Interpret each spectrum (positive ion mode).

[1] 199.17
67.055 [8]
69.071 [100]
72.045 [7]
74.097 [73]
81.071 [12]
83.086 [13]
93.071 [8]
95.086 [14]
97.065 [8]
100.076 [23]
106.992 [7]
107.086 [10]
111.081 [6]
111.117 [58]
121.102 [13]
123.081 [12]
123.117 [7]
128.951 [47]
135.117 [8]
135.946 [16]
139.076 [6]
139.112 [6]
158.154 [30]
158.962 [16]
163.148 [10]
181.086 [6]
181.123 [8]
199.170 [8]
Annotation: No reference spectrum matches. Formula: undetermined. Low-mass fragments fit 158.154 C9H20NO+, 139.112 C9H15O+, 123.117 C9H15+, 111.117 C8H15+, 111.081 C7H11O+, 97.065 C6H9O+, 95.086 C7H11+. Eluted at 29.9 min.

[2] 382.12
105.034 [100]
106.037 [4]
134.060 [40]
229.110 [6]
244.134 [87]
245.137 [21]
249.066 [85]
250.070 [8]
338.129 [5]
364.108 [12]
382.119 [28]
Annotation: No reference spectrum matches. Formula: undetermined. Eluted at 29.9 min.

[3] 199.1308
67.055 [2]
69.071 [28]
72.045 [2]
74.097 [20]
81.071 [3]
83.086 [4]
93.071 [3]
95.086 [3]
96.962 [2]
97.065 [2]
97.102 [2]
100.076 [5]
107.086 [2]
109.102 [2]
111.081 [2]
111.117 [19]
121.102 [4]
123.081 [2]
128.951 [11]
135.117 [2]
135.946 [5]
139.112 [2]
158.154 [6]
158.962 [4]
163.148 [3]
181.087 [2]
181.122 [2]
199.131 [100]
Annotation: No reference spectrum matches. Formula: undetermined. Low-mass fragments fit 123.081 C8H11O+. Eluted at 29.9 min.

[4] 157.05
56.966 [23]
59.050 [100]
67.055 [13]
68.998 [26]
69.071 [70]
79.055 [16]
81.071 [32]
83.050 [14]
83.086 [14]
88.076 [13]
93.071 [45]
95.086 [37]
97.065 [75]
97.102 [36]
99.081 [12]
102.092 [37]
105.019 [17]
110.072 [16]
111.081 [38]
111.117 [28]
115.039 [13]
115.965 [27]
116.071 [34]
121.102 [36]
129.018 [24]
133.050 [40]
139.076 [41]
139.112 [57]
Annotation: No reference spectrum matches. Formula: undetermined. Low-mass fragments fit 129.018 C5H5O4+, 115.039 C5H7O3+, 105.019 C3H5O4+, 97.065 C6H9O+. Eluted at 30.0 min.

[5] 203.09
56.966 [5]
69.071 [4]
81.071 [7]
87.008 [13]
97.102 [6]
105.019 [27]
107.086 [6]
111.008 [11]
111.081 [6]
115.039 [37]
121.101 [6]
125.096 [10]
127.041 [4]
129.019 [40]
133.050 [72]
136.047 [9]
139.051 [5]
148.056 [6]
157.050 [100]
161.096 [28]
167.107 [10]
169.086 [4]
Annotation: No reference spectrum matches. Formula: undetermined. Low-mass fragments fit 157.050 C7H9O4+, 133.050 C5H9O4+, 129.019 C5H5O4+, 125.096 C8H13O+, 115.039 C5H7O3+, 111.081 C7H11O+, 105.019 C3H5O4+. Eluted at 30.0 min.

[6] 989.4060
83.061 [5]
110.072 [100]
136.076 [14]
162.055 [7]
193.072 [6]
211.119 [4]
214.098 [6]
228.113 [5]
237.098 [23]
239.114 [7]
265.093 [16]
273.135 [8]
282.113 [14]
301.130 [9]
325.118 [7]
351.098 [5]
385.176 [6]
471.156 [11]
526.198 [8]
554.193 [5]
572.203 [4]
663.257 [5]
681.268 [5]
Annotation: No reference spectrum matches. Formula: undetermined. Low-mass fragments fit 136.076 C8H10NO+, 110.072 C5H8N3+. Possible markers: 110.072 (histidine immonium). Eluted at 29.9 min.

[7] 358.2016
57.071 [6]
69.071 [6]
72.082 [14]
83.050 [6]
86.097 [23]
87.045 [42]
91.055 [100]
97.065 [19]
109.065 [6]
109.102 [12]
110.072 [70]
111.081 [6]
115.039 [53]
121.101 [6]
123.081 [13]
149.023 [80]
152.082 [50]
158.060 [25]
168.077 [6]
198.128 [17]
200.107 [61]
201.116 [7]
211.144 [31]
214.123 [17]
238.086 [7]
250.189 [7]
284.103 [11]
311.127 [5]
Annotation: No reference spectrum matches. Formula: undetermined. Low-mass fragments fit 168.077 C7H10N3O2+, 158.060 C10H8NO+, 152.082 C7H10N3O+, 123.081 C8H11O+, 121.101 C9H13+, 115.039 C5H7O3+, 111.081 C7H11O+, 110.072 C5H8N3+, 109.102 C8H13+, 109.065 C7H9O+, 97.065 C6H9O+, 91.055 C7H7+, 87.045 C4H7O2+, 83.050 C5H7O+. Possible markers: 110.072 (histidine immonium), 91.055 (benzyl or tropylium). Eluted at 30.3 min.

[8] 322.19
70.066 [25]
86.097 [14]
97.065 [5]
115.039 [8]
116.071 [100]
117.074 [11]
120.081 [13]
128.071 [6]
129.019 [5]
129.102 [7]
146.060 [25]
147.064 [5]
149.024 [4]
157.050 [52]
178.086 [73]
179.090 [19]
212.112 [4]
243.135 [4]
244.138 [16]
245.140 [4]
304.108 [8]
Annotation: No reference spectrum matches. Formula: undetermined. Low-mass fragments fit 129.102 C6H13N2O+, 128.071 C6H10NO2+, 120.081 C8H10N+, 116.071 C5H10NO2+, 115.039 C5H7O3+, 86.097 C5H12N+. Eluted at 30.1 min.

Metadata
Species: Aspergillus terreus
MS platform: Q Exactive
Title: FAC-MS A terreus
Repository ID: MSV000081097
